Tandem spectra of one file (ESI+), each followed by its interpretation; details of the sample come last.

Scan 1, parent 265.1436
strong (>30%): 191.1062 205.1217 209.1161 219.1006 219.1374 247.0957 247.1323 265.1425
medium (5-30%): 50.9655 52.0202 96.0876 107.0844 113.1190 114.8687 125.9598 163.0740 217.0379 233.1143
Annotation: Tentative composition C15H21O4+. Confidence 0.86. Retention time: 0.2 min.
Annotated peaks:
107.0844: C8H11+
163.0740: C10H11O2+
191.1062: C12H15O2+
205.1217: C13H17O2+
209.1161: C12H17O3+
219.1006: C13H15O3+
219.1374: C14H19O2+
247.1323: C15H19O3+
265.1425: precursor

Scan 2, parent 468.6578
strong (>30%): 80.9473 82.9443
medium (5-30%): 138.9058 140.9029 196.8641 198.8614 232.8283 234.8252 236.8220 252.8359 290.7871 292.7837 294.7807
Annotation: Likely inorganic or metal-containing ion. Confidence 0.80. Retention time: 0.7 min.

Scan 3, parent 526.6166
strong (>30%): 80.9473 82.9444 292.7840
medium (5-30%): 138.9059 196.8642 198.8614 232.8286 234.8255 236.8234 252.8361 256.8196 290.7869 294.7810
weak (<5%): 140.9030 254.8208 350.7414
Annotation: Likely inorganic or metal-containing ion. Confidence 0.80. Retention time: 0.7 min.

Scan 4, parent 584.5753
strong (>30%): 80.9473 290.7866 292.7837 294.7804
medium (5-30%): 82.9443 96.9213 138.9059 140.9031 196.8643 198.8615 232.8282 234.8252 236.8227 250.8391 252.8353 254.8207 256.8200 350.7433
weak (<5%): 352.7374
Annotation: Likely inorganic or metal-containing ion. Confidence 0.80. Retention time: 0.7 min.

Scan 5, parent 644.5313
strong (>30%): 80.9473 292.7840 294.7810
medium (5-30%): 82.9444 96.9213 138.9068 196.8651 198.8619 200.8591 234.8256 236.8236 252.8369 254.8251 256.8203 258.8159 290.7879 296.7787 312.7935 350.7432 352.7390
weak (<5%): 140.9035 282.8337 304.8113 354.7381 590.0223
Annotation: Likely inorganic or metal-containing ion. Confidence 0.80. Retention time: 0.7 min.

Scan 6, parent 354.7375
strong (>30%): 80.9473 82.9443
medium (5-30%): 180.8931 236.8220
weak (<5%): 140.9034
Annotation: Likely inorganic or metal-containing ion. Confidence 0.80. Retention time: 0.8 min.

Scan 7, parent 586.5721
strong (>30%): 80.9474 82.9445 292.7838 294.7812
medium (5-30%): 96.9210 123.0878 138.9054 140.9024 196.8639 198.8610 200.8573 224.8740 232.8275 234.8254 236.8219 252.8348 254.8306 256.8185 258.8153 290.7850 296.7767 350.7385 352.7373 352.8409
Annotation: Likely inorganic or metal-containing ion. Confidence 0.80. Retention time: 0.8 min.

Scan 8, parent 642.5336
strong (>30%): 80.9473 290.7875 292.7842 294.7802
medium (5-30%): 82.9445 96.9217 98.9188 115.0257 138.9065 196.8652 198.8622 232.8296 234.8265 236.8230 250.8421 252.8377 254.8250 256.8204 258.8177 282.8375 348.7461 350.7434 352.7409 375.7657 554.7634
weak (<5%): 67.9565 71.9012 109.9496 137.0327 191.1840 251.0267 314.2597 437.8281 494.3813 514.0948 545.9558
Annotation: Likely inorganic or metal-containing ion. Confidence 0.80. Retention time: 0.8 min.

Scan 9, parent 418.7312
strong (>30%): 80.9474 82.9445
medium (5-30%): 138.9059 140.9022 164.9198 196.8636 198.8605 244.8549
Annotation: Likely inorganic or metal-containing ion. Confidence 0.80. Retention time: 0.8 min.

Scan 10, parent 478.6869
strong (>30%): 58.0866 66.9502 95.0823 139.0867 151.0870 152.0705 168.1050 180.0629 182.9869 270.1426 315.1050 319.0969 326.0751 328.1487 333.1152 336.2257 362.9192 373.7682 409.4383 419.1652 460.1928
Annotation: Likely inorganic or metal-containing ion. This scan alone may not settle the call. Confidence 0.78. Retention time: 0.8 min.

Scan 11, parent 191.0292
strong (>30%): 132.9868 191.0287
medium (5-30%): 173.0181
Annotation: Likely inorganic or metal-containing ion. Confidence 0.80. Retention time: 1.1 min.

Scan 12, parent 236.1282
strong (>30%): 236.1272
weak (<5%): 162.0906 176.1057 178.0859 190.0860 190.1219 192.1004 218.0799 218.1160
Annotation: Ion C13H18NO3+, likely [M+H]+ of C13H17NO3; structure open. Confidence 0.71. Retention time: 1.1 min.
Candidates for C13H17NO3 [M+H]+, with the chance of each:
0.16 Virosine B, O=C1C=C2CC3C(O)CC2(O1)C1CCCCN31
0.04 O=C1C=C2CC(O)C3CC2(O1)C1CCCCN31
0.03 O=C1C=C2C(O)CC3CC2(O1)C1CCCCN31
0.77 something else
Annotated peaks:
162.0906: C10H12NO+
176.1057: C11H14NO+
178.0859: C10H12NO2+
190.0860: C11H12NO2+
190.1219: C12H16NO+
192.1004: C11H14NO2+
218.1160: C13H16NO2+
236.1272: precursor

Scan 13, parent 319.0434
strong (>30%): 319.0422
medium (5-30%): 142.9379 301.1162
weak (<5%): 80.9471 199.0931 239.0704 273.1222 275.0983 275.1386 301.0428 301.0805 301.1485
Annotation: Tentative composition C11H12KN4O5+. Another ion of the same compound would help confirm this. Retention time: 1.1 min.

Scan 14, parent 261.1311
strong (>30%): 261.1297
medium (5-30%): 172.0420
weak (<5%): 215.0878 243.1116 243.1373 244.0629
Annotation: Tentative composition C10H22NaO6+. Another ion of the same compound would help confirm this. Retention time: 1.3 min.

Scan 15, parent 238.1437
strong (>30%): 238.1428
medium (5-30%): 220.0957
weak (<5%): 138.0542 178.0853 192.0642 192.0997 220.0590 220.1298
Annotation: The ion is C13H20NO3+. Another ion of the same compound would help confirm this. Retention time: 1.3 min.

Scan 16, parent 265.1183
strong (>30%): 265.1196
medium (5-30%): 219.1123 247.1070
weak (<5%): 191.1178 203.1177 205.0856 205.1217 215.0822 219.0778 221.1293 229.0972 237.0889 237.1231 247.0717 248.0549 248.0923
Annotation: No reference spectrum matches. Formula candidates: C13H17N2O4+ (38% of fragment height). If right, neutral C13H16N2O4, [M+H]+. Under C13H17N2O4+: fragments: 247.1070 C13H15N2O3+, 237.1231 C12H17N2O3+, 219.1123 C12H15N2O2+, 205.0856 C12H13O3+, 203.1177 C12H15N2O+, 191.1178 C11H15N2O+. Mass differences fit H2O to 247.1070, CO to 237.1231, CH2O2 to 219.1123. Retention time: 1.3 min.

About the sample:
Source given for the study: environmental samples
Mass spectrometer: LTQ Orbitrap Elite
Material: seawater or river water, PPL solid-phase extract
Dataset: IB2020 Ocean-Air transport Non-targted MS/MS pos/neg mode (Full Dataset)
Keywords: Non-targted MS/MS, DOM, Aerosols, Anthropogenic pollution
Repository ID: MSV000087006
